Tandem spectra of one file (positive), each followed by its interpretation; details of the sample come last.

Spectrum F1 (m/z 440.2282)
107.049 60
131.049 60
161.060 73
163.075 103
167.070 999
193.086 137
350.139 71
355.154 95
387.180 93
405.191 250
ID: Tentatively 5,5'-Dimethoxysecoisolariciresinol, COc1cc(CC(CO)C(CO)Cc2cc(OC)c(O)c(OC)c2)cc(OC)c1O (C22H30O8, [M+NH4]+). Class: Dibenzylbutane lignans. CE 27.5.
Candidates for C22H30O8 [M+NH4]+, with the chance of each: 5,5'-Dimethoxysecoisolariciresinol, COc1cc(CC(CO)C(CO)Cc2cc(OC)c(O)c(OC)c2)cc(OC)c1O, p=0.53; none of these, p=0.47
Peaks: 107.049: C7H7O+; 131.049: C9H7O+; 161.060: C10H9O2+; 163.075: C10H11O2+; 167.070: C9H11O3+; 193.086: C11H13O3+; 355.154: C21H23O5+; 387.180: C22H27O6+; 405.191: C22H29O7+

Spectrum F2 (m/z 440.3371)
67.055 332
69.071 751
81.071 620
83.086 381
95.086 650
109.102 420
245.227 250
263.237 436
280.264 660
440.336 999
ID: Small ions: 109.102 C8H13+, 95.086 C7H11+, 81.071 C6H9+. Formula: undetermined. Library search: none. CE 27.5.

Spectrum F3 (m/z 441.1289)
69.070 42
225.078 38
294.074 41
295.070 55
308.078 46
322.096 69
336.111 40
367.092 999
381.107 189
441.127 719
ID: Losses from the precursor: C2H4O2 to 381.107. Tentative formulas, best first: C22H21N2O8+ 0.79. The first would be C22H20N2O8 as [M+H]+. If C22H21N2O8+: assigned ions: 381.107 C20H17N2O6+, 367.092 C19H15N2O6+, 308.078 C14H14NO7+, 69.070 C5H9+. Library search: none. CE 27.5.

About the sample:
Organism listed for the study: Coptis chinensis
MS platform: Q Exactive
Project: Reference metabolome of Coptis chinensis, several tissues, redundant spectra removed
